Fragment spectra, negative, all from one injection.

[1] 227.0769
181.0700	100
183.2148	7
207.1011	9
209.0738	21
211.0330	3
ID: Best ion formula, uncertain: C7H15O8-. Observed at 67.6 min. Energy setting: 35.

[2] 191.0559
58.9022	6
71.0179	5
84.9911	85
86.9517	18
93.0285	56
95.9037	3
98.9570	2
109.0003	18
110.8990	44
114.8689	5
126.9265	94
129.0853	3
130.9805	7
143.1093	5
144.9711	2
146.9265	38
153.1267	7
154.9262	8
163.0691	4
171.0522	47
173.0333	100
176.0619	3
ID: Best ion formula, uncertain: C7H11O6-. This scan alone may not settle the call. Much of the strong signal is not assigned to this ion. The spectrum may be mixed. Observed at 67.6 min. Energy setting: 35.

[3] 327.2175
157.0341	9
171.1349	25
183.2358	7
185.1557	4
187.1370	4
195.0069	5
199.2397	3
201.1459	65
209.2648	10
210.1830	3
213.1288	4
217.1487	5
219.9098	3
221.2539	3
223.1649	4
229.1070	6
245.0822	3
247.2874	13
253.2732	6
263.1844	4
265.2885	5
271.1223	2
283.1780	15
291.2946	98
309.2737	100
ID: Best ion formula, uncertain: C18H31O5-. Much of the strong signal is not assigned to this ion. Observed at 67.7 min. Energy setting: 35.

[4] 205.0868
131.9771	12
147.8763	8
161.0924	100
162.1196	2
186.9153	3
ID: Ion C12H13O3-, likely [M-H]- of C12H14O3; structure open. Much of the strong signal is not assigned to this ion. Observed at 67.7 min. Energy setting: 35.

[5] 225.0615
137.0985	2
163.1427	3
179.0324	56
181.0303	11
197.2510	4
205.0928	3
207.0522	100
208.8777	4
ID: Best ion formula, uncertain: C7H13O8-. Observed at 68.3 min. Energy setting: 35.

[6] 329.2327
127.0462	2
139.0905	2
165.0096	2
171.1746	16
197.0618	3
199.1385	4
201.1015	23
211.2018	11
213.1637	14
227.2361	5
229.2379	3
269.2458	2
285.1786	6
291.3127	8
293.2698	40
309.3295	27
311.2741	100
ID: Best ion formula, uncertain: C18H33O5-. Much of the strong signal is not assigned to this ion. Observed at 68.4 min. Energy setting: 35.

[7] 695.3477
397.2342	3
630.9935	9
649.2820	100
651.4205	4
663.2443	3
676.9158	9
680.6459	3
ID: Tentative formulas, best first: C26H56N4O15P- 0.35. Observed at 68.6 min. Energy setting: 35.

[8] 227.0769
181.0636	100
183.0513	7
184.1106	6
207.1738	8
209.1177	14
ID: Best ion formula, uncertain: C7H15O8-. Much of the strong signal is not assigned to this ion. Observed at 68.9 min. Energy setting: 35.

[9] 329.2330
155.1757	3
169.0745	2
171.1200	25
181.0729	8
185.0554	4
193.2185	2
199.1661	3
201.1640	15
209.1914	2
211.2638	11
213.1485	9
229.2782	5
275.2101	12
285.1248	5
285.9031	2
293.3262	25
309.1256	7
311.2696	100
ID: Best ion formula, uncertain: C18H33O5-. Much of the strong signal is not assigned to this ion. Observed at 69.0 min. Energy setting: 35.

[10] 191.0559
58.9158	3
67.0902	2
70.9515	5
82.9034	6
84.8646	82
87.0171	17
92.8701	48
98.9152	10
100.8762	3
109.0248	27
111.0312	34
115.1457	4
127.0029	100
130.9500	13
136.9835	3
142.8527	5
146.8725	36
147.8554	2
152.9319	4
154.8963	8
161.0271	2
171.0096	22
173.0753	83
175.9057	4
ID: Composition C7H11O6-; not identified further. Much of the strong signal is not assigned to this ion. The spectrum may be mixed. Observed at 69.0 min. Energy setting: 35.

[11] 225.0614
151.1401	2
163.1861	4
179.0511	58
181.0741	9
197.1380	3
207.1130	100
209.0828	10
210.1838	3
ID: Best ion formula, uncertain: C7H13O8-. Much of the strong signal is not assigned to this ion. The spectrum may be mixed. Observed at 69.3 min. Energy setting: 35.

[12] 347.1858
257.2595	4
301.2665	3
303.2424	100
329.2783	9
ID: Best ion formula, uncertain: C20H27O5-. Much of the strong signal is not assigned to this ion. Observed at 70.0 min. Energy setting: 35.

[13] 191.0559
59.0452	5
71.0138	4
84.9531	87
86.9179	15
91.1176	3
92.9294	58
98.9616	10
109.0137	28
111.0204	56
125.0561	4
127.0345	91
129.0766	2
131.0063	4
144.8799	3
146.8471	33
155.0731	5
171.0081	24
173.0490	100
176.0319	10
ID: Ion C7H11O6-, likely [M-H]- of C7H12O6; structure open. Much of the strong signal is not assigned to this ion. Observed at 72.4 min. Energy setting: 35.

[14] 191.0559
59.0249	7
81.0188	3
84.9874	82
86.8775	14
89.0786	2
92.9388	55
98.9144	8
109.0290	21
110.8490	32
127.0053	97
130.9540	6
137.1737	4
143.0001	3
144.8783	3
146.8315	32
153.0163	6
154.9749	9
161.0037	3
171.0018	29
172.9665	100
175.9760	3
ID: Best ion formula, uncertain: C7H11O6-. Much of the strong signal is not assigned to this ion. Observed at 74.1 min. Energy setting: 35.

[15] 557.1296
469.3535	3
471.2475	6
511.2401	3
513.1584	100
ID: Tentative formulas, best first: C28H29O8S2- 0.23. Observed at 74.8 min. Energy setting: 35.

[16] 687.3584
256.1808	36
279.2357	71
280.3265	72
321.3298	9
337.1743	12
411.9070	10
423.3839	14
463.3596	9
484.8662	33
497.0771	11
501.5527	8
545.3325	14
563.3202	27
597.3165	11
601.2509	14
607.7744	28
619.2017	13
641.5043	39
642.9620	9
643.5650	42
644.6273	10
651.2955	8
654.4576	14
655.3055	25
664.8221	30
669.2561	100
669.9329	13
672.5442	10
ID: Best ion formula, uncertain: C34H55O14-. Much of the strong signal is not assigned to this ion. Observed at 75.1 min. Energy setting: 35.

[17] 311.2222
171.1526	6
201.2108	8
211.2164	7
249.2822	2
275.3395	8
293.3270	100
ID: Best ion formula, uncertain: C18H31O4-. This scan alone may not settle the call. Much of the strong signal is not assigned to this ion. Observed at 75.6 min. Energy setting: 35.

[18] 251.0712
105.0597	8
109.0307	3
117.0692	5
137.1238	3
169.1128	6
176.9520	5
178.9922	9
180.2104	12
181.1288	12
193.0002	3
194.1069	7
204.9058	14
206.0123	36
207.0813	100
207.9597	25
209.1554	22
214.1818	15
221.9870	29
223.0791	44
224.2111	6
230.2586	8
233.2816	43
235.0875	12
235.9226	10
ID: Best ion formula, uncertain: C16H11O3-. Observed at 75.9 min. Energy setting: 35.

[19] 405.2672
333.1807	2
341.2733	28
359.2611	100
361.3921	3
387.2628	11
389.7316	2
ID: Neutral losses: CH2O2 to 359.2611. Tentative formulas, best first: C23H38N2O2P- 0.19. Observed at 76.4 min. Energy setting: 35.

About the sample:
Listed for the study as a whole: Petroselinum crispum, blank sample
MS platform: LTQ-FT (Thermo Fisher Scientific)
Run details: treatment: cultivation shelf grown, 34S labeled; tissue: shoot; organism: Petroselinum crispum; cultivar: Paramount
Data set: LC-MS analysis of parsley
